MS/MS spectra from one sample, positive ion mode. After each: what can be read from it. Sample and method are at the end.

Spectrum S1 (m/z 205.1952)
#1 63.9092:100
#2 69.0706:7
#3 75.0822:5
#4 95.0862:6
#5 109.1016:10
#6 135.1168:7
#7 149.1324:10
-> Fragments with one fitting formula: 109.1016 C8H13+, 95.0862 C7H11+, 69.0706 C5H9+. Observed at 41 s.

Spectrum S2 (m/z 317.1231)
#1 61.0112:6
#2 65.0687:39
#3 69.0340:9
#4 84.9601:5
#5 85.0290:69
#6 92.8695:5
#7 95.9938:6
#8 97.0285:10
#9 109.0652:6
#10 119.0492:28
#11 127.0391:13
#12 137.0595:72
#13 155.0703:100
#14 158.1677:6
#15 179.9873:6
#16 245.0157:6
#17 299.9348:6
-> Fragments with one fitting formula: 155.0703 C8H11O3+, 127.0391 C6H7O3+, 109.0652 C7H9O+, 97.0285 C5H5O2+, 85.0290 C4H5O2+, 69.0340 C4H5O+. Observed at 57 s.

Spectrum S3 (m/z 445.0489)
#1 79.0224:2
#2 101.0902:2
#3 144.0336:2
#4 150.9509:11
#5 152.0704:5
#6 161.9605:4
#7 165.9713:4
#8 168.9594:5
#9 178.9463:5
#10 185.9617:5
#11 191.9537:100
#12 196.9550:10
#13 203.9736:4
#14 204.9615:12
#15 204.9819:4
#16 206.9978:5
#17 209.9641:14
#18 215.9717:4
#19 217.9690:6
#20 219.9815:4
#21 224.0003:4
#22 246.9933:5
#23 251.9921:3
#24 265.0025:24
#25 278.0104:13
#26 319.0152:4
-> Likely inorganic or metal-containing ion. Observed at 62 s.

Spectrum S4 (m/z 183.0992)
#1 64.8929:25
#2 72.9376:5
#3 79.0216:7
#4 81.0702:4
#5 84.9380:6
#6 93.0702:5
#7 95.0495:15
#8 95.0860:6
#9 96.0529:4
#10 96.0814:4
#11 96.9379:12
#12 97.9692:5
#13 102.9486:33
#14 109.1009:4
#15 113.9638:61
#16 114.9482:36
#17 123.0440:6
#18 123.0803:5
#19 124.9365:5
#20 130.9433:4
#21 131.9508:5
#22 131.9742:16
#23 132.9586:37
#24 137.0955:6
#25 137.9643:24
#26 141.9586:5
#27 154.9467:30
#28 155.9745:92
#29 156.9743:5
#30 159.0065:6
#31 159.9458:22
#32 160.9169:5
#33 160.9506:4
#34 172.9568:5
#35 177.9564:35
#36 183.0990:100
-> Likely inorganic or metal-containing ion. Observed at 71 s.

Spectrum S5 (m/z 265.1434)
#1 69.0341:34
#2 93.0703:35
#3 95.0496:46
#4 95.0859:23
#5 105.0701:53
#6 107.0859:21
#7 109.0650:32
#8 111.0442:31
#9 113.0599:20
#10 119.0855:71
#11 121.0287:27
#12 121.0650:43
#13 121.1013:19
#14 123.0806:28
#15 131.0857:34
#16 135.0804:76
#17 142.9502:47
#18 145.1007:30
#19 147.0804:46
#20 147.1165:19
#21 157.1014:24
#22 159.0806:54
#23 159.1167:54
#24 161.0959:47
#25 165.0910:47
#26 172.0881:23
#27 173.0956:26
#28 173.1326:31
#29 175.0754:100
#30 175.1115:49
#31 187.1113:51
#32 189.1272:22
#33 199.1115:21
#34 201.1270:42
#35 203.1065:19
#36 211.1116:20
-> Fragments with one fitting formula: 173.1326 C13H17+, 157.1014 C12H13+, 135.0804 C9H11O+, 131.0857 C10H11+, 123.0806 C8H11O+, 121.0650 C8H9O+, 119.0855 C9H11+, 113.0599 C6H9O2+, 111.0442 C6H7O2+, 109.0650 C7H9O+, 107.0859 C8H11+, 105.0701 C8H9+, 95.0859 C7H11+, 95.0496 C6H7O+, 93.0703 C7H9+, 69.0341 C4H5O+. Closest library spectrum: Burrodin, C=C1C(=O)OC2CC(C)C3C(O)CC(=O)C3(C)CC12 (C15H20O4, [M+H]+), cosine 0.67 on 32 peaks; too weak to name it. Observed at 74 s.

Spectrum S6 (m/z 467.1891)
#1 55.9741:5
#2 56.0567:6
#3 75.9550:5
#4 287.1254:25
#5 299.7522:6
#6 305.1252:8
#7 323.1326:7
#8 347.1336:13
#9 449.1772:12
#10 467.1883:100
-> Unknown. Observed at 75 s.

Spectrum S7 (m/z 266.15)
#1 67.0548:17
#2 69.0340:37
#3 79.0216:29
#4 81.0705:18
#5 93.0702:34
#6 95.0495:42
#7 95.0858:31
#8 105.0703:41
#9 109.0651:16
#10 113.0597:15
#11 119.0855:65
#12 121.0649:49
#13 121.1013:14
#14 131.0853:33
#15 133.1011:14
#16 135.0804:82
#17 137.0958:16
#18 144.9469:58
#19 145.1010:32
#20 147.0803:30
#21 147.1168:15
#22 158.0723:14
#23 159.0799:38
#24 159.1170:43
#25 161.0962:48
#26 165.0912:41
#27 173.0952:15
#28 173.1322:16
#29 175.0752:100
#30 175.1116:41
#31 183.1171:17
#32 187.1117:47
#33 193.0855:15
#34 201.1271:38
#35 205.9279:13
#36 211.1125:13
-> Fragments with one fitting formula: 173.1322 C13H17+, 135.0804 C9H11O+, 131.0853 C10H11+, 121.0649 C8H9O+, 119.0855 C9H11+, 113.0597 C6H9O2+, 109.0651 C7H9O+, 105.0703 C8H9+, 95.0858 C7H11+, 95.0495 C6H7O+, 93.0702 C7H9+, 81.0705 C6H9+, 69.0340 C4H5O+, 67.0548 C5H7+. Observed at 76 s.

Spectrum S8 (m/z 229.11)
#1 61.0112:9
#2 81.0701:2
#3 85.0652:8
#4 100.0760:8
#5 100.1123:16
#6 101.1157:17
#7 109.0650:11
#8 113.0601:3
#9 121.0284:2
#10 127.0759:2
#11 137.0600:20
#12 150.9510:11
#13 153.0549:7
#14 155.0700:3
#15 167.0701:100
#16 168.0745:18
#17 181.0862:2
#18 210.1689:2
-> Fragments with one fitting formula: 109.0650 C7H9O+, 100.1123 C6H14N+, 100.0760 C5H10NO+, 85.0652 C5H9O+. Observed at 80 s.

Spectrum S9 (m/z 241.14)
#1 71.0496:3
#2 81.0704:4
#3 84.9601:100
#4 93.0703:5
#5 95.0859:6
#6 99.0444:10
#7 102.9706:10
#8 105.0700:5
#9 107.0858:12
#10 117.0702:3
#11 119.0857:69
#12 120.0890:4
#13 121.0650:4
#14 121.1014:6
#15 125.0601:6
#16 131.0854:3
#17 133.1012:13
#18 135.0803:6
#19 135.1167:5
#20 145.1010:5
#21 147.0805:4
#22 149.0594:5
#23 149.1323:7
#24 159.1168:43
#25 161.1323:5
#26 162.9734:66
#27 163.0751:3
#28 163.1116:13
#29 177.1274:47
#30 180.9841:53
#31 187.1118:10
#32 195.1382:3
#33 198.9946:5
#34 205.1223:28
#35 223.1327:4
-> No confident match or formula. Observed at 85 s.

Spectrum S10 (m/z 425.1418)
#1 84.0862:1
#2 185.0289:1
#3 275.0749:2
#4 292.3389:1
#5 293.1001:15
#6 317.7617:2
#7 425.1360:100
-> Unknown. Observed at 88 s.

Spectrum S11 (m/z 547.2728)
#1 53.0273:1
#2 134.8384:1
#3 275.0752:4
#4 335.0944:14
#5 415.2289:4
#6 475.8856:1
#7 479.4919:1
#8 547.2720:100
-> No annotation. Observed at 89 s.

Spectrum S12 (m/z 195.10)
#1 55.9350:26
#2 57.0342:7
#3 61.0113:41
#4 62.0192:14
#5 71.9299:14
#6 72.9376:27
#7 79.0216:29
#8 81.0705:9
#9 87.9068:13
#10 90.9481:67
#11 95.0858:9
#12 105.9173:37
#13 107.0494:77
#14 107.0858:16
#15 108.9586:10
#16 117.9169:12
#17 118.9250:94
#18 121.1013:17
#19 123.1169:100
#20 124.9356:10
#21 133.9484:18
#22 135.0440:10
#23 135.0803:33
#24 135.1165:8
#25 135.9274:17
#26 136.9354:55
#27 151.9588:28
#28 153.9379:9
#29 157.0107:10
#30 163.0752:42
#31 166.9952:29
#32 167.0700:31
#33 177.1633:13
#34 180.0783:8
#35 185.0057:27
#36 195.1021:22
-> Fragments with one fitting formula: 135.0803 C9H11O+, 107.0858 C8H11+, 107.0494 C7H7O+, 95.0858 C7H11+, 81.0705 C6H9+. Observed at 89 s.

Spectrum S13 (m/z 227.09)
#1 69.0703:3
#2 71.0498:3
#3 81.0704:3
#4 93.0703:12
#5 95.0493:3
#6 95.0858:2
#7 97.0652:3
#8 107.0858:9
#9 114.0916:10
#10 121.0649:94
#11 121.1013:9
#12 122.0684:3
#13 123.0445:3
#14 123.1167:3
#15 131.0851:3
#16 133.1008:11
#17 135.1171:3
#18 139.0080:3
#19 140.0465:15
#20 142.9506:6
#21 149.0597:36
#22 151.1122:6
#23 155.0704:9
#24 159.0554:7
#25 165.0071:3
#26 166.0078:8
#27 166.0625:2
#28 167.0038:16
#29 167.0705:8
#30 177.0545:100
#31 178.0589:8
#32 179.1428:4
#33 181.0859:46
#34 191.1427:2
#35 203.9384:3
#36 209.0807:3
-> Fragments with one fitting formula: 155.0704 C8H11O3+, 151.1122 C10H15O+, 121.0649 C8H9O+, 107.0858 C8H11+, 93.0703 C7H9+. Observed at 91 s.

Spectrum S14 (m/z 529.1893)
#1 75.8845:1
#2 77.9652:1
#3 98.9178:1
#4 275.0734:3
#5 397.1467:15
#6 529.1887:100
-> No annotation. Observed at 92 s.

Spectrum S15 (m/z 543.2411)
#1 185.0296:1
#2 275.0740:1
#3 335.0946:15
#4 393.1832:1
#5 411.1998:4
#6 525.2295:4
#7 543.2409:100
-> Unassigned. Observed at 95 s.

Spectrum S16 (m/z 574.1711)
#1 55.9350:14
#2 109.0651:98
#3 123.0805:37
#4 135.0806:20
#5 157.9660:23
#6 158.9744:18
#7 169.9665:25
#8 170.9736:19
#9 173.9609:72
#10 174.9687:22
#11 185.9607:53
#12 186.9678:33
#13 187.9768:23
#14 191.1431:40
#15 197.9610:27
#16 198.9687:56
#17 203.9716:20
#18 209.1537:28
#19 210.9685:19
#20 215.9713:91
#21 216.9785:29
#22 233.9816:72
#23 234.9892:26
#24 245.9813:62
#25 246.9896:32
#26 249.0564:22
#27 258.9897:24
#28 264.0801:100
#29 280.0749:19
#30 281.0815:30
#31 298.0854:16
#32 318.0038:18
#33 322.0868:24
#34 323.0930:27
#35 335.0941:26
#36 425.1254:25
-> Fragments with one fitting formula: 135.0806 C9H11O+, 123.0805 C8H11O+, 109.0651 C7H9O+. Observed at 95 s.

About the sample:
Sample origin: Euphorbiaceae
MS platform: Q-Exactive Plus
Study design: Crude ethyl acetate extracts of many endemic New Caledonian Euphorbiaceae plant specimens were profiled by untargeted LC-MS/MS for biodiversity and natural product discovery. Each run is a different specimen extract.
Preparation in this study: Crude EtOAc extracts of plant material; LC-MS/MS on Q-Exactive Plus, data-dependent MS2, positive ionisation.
Extract: ethyl acetate
Setting: New Caledonia
Material: plant crude extract
Method: Q-Exactive Plus, ddMS2, positive mode
Data set: New Caledonian Euphorbiaceae part2
Accession: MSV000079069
